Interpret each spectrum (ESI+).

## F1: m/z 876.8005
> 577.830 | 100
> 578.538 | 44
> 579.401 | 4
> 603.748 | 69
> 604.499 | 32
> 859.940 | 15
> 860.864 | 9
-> Composition C55H106NO6+; not identified further. This scan alone may not settle the call. Much of the strong signal is not assigned to this ion. Retention time: 1689 s.

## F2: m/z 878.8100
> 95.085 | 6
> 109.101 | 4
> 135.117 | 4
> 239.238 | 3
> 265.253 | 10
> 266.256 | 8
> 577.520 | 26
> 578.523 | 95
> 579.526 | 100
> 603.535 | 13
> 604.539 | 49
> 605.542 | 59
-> Tentative composition C55H106NO6+. What was isolated is the M+2 isotope of that ion. Retention time: 1690 s.

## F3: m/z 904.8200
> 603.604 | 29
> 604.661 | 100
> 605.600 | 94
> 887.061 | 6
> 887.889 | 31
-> Tentative composition C57H108NO6+. What was isolated is the M+2 isotope of that ion. Retention time: 1692 s.

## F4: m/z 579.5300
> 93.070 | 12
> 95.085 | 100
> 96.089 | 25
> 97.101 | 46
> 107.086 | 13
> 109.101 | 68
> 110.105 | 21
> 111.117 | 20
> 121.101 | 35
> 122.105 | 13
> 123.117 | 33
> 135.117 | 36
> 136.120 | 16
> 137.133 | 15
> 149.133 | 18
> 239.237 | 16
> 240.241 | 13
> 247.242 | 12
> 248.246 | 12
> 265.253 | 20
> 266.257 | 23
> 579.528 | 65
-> Low-mass fragments fit 149.133 C11H17+, 137.133 C10H17+, 135.117 C10H15+, 123.117 C9H15+, 121.101 C9H13+, 111.117 C8H15+, 109.101 C8H13+, 107.086 C8H11+, 97.101 C7H13+, 95.085 C7H11+, 93.070 C7H9+. Retention time: 1696 s.

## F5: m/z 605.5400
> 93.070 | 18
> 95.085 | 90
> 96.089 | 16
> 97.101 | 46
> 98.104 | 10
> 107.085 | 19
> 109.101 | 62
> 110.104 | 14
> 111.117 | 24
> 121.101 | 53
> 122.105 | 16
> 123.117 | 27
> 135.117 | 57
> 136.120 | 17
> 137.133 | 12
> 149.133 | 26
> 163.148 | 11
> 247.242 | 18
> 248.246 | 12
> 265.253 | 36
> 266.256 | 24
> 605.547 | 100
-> Tentative formulas, best first: C41H69N2O+, score 0.22. Low-mass fragments fit 163.148 C12H19+, 149.133 C11H17+, 137.133 C10H17+, 135.117 C10H15+, 123.117 C9H15+, 121.101 C9H13+, 111.117 C8H15+, 109.101 C8H13+, 107.085 C8H11+, 97.101 C7H13+, 95.085 C7H11+, 93.070 C7H9+. Retention time: 1698 s.

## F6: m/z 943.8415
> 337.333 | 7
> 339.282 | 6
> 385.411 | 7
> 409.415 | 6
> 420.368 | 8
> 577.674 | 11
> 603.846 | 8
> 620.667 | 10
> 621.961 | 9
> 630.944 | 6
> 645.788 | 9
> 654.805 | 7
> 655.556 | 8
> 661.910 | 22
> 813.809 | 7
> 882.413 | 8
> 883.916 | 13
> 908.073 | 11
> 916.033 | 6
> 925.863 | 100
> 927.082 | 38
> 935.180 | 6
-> Tentative composition C59H111N2O6+. Another ion of the same compound would help confirm this. Retention time: 1698 s.

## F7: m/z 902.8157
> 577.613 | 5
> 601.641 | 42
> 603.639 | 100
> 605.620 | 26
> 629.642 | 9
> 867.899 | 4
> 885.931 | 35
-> Composition C57H108NO6+; not identified further. Retention time: 1700 s.

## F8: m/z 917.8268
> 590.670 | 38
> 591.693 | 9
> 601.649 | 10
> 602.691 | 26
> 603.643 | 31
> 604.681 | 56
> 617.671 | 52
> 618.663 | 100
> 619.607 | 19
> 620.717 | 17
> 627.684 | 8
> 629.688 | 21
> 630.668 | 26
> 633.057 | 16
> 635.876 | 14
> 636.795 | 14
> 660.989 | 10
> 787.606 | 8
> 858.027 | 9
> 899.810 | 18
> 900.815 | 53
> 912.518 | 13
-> Tentative composition C57H109N2O6+. Another ion of the same compound would help confirm this. Retention time: 1702 s.

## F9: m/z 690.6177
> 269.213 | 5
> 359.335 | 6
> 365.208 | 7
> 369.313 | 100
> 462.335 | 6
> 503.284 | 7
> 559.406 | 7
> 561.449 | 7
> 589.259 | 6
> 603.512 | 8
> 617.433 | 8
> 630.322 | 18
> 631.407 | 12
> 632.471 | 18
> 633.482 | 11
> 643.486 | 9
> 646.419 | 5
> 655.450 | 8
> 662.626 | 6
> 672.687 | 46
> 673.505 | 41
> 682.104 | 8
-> Tentative composition C47H80NO2+. This scan alone may not settle the call. Retention time: 1707 s.

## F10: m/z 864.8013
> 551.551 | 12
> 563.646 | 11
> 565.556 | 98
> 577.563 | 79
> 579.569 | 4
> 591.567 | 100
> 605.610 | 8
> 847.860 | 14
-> Tentative composition C54H106NO6+. This scan alone may not settle the call. Retention time: 1709 s.

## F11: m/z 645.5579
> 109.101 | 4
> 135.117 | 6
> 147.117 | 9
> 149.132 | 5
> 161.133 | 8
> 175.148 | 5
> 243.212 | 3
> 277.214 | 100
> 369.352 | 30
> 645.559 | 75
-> A weak lead: CE 16:1, C43H74O2, [M+Na]+. Retention time: 1710 s.
Peak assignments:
645.559 precursor
369.352 C27H45+
277.214 C16H30NaO2+
175.148 C13H19+
161.133 C12H17+
149.132 C11H17+
147.117 C11H15+
135.117 C10H15+
109.101 C8H13+

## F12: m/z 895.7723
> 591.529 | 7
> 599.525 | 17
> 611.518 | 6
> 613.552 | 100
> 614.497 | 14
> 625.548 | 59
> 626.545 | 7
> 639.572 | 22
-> Likely formula C56H104O6 ([M+Na]+, ion C56H104NaO6+). Class: Glycerolipids. This scan alone may not settle the call. Retention time: 1711 s.
Peak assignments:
613.552 C39H74NaO3+
599.525 C36H71O6+

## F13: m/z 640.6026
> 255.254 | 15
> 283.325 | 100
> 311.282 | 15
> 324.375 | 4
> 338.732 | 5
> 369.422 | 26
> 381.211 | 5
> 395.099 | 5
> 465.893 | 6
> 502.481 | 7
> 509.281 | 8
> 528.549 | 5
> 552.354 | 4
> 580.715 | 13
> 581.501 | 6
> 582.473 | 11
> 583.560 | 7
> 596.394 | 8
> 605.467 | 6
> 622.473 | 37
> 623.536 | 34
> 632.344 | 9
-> Tentative composition C43H78NO2+. This scan alone may not settle the call. Retention time: 1712 s.

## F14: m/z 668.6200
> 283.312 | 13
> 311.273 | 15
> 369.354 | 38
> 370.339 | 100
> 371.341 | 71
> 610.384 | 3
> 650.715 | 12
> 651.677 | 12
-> Tentative composition C41H82NO5+. This scan alone may not settle the call. Much of the strong signal is not assigned to this ion. Retention time: 1713 s.

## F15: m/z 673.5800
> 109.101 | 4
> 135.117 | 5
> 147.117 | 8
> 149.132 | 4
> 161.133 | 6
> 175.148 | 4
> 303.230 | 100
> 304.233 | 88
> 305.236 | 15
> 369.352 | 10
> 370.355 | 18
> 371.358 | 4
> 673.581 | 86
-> Composition C45H76NaO2+; not identified further. What was isolated is the M+2 isotope of that ion. Retention time: 1713 s.

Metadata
Organism or sample type: Homo sapiens
Acquired on: LTQ Velos ETD
Clinical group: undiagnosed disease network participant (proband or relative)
Material: blood plasma
Method: LC-MS/MS lipidomics positive mode
Data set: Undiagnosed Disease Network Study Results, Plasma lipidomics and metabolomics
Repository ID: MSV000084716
